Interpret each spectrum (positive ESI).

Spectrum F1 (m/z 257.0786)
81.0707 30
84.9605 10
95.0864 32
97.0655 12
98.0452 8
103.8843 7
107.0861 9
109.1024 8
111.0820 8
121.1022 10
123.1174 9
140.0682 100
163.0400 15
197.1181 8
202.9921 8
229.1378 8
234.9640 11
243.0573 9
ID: The ion is C13H14NaO4+. This ion alone may not settle the call. RT = 3.5 min

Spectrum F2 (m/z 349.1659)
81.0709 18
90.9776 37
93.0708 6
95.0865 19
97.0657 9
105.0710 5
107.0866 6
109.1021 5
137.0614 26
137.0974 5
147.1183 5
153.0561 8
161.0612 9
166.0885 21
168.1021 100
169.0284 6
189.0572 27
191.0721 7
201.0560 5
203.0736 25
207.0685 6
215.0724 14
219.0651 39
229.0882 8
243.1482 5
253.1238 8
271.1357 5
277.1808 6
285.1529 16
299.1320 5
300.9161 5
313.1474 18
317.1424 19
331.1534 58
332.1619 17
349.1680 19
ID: No annotation. RT = 3.5 min

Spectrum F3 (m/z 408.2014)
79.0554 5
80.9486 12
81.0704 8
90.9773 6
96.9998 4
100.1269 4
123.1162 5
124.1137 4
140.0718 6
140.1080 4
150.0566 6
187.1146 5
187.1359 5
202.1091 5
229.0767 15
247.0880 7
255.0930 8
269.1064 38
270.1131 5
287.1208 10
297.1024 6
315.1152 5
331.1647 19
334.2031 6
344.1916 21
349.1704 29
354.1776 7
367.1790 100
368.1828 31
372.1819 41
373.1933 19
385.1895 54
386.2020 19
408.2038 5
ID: Fragments with one fitting formula: 123.1162 C9H15+, 81.0704 C6H9+. RT = 3.5 min

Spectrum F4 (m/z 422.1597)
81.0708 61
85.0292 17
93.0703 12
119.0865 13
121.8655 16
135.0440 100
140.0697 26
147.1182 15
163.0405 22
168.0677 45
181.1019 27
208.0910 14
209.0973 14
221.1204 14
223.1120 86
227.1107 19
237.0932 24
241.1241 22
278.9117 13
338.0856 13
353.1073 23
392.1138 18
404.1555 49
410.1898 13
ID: Fragments with one fitting formula: 93.0703 C7H9+, 85.0292 C4H5O2+. RT = 3.6 min

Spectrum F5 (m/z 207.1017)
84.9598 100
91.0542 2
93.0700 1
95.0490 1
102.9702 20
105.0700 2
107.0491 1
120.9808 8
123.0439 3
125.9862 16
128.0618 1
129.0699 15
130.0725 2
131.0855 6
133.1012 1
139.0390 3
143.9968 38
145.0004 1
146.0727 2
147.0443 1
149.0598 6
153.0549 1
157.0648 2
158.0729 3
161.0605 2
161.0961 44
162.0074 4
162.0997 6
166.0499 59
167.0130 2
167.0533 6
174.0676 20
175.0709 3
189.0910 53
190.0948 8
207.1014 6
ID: Ion formula probably C12H15O3+. Some main peaks are unassigned, so the spectrum may be mixed. RT = 3.7 min

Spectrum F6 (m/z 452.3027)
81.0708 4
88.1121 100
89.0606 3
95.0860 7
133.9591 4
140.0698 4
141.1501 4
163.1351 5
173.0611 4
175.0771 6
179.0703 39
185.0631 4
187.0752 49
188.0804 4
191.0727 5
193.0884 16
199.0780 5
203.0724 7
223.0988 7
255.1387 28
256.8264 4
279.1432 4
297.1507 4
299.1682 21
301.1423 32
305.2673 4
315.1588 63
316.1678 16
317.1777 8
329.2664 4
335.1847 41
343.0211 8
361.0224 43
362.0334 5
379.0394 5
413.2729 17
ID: Fragments with one fitting formula: 95.0860 C7H11+, 88.1121 C5H14N+. RT = 3.7 min

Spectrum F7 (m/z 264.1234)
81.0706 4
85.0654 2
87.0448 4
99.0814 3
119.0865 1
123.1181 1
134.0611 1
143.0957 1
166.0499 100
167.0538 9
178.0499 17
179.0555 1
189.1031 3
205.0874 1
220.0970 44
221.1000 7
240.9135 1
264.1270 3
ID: Ion C14H18NO4+, likely [M+H]+ of C14H17NO4; structure open. RT = 4.0 min.
Annotated peaks: 220.0970: C12H14NO3+ loss of C2H4O; 178.0499: C9H8NO3+ loss of C5H10O; 166.0499: C8H8NO3+ loss of C6H10O

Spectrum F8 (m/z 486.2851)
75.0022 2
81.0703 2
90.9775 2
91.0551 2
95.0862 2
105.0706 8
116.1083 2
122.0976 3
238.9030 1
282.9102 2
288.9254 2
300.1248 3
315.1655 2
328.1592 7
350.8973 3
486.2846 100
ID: Fragments with one fitting formula: 105.0706 C8H9+, 95.0862 C7H11+, 81.0703 C6H9+. RT = 4.2 min

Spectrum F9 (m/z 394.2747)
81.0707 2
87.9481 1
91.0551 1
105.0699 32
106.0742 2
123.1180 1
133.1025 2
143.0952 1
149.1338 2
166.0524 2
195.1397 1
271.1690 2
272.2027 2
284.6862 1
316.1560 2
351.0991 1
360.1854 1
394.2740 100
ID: Ion formula probably C26H36NO2+. RT = 4.3 min.
Annotated peaks: 394.2740: C26H36NO2+ precursor; 271.1690: C18H23O2+ loss of C8H13N; 105.0699: C8H9+; 91.0551: C7H7+; 81.0707: C6H9+

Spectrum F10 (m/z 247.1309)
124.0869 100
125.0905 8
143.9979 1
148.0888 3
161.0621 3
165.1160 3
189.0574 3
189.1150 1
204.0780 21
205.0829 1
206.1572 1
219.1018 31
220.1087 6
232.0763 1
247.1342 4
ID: The ion is C13H20NaO3+. This ion alone may not settle the call. RT = 4.3 min

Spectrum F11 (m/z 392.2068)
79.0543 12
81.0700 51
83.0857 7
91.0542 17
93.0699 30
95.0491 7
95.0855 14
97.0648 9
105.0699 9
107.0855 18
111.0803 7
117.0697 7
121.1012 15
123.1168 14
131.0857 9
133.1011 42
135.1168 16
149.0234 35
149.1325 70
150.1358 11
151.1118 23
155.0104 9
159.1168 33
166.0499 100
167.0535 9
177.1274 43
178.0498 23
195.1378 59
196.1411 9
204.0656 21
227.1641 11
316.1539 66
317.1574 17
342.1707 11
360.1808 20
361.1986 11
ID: Ion C21H30NO6+, likely [M+H]+ of C21H29NO6; structure open. RT = 5.1 min.
Annotated peaks: 360.1808: C20H26NO5+ loss of CH4O; 342.1707: C20H24NO4+ loss of CH6O2; 316.1539: C18H22NO4+ loss of C3H8O2; 227.1641: C13H23O3+ loss of C8H7NO3; 204.0656: C11H10NO3+ loss of C10H20O3; 195.1378: C12H19O2+ loss of C9H11NO4; 178.0498: C9H8NO3+; 177.1274: C12H17O+; 166.0499: C8H8NO3+; 159.1168: C12H15+; 151.1118: C10H15O+; 149.1325: C11H17+; 149.0234: C8H5O3+; 135.1168: C10H15+; 133.1011: C10H13+; 131.0857: C10H11+; 123.1168: C9H15+; 121.1012: C9H13+; 117.0697: C9H9+; 111.0803: C7H11O+; 107.0855: C8H11+; 105.0699: C8H9+; 97.0648: C6H9O+; 95.0855: C7H11+; 95.0491: C6H7O+; 93.0699: C7H9+; 91.0542: C7H7+; 83.0857: C6H11+; 81.0700: C6H9+; 79.0543: C6H7+

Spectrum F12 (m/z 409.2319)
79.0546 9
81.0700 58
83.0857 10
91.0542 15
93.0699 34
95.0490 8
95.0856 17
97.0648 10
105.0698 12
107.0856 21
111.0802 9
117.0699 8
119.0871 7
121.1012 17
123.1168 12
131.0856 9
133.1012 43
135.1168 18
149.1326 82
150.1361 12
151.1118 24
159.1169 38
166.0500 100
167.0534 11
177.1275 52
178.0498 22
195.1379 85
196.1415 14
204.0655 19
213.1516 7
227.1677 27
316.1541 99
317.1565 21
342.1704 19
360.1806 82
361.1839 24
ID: Fragments with one fitting formula: 159.1169 C12H15+, 151.1118 C10H15O+, 149.1326 C11H17+, 135.1168 C10H15+, 133.1012 C10H13+, 131.0856 C10H11+, 123.1168 C9H15+, 121.1012 C9H13+, 117.0699 C9H9+, 107.0856 C8H11+, 105.0698 C8H9+, 97.0648 C6H9O+, 95.0856 C7H11+, 93.0699 C7H9+, 91.0542 C7H7+, 83.0857 C6H11+, 81.0700 C6H9+, 79.0546 C6H7+. Often a marker: 91.0542 (benzyl or tropylium); isomers are possible. Candidate ion formulas, none certain: C21H33N2O6+ 0.10. RT = 5.1 min

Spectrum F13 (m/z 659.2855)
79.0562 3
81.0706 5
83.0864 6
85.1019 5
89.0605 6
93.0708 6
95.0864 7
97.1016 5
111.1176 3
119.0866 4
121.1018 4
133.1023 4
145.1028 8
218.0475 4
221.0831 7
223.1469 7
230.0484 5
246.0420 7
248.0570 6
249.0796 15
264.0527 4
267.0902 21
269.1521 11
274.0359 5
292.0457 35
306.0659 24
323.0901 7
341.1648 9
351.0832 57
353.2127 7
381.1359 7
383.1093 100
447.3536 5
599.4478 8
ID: Fragments with one fitting formula: 95.0864 C7H11+, 89.0605 C4H9O2+, 83.0864 C6H11+, 81.0706 C6H9+. RT = 6.0 min

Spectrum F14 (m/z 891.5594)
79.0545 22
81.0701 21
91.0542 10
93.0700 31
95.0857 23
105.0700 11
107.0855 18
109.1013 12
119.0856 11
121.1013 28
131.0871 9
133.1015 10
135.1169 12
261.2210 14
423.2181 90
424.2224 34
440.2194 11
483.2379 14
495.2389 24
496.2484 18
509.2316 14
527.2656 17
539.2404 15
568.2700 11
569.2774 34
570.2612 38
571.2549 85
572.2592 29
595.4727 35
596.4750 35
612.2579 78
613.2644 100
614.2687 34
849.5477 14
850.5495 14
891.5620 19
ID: Neutral losses: C2H2O to 849.5477. Fragments with one fitting formula: 135.1169 C10H15+, 133.1015 C10H13+, 121.1013 C9H13+, 119.0856 C9H11+, 109.1013 C8H13+, 107.0855 C8H11+, 105.0700 C8H9+, 95.0857 C7H11+, 93.0700 C7H9+, 91.0542 C7H7+, 81.0701 C6H9+, 79.0545 C6H7+. RT = 6.0 min

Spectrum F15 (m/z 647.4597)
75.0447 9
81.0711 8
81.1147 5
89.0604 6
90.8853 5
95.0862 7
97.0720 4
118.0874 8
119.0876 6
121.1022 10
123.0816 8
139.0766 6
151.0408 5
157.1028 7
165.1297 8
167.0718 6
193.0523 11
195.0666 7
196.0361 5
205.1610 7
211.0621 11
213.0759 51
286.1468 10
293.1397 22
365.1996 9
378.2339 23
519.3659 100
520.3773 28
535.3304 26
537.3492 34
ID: Fragments with one fitting formula: 95.0862 C7H11+, 89.0604 C4H9O2+, 75.0447 C3H7O2+. RT = 6.6 min

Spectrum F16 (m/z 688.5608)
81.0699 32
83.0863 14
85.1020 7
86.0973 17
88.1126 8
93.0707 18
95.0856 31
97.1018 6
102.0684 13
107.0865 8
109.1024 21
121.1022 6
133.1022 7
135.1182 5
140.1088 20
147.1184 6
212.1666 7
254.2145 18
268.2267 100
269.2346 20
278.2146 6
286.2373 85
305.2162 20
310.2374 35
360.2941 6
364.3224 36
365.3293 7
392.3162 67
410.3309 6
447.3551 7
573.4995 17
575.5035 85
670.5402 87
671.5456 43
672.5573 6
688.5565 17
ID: Fragments with one fitting formula: 97.1018 C7H13+, 95.0856 C7H11+, 93.0707 C7H9+, 88.1126 C5H14N+, 85.1020 C6H13+, 83.0863 C6H11+, 81.0699 C6H9+. RT = 7.0 min

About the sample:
Organism: Zea mays with Bacillus subtilis
Acquired on: Q-Exactive
Study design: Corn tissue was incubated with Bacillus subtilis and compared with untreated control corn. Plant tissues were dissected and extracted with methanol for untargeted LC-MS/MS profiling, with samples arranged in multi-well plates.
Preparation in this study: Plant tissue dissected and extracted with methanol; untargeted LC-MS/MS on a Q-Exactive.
Extract: methanol
Treatment: Bacillus subtilis inoculation
Material: corn plant tissue
Study: Corn-Bacillus Interaction V
Keywords: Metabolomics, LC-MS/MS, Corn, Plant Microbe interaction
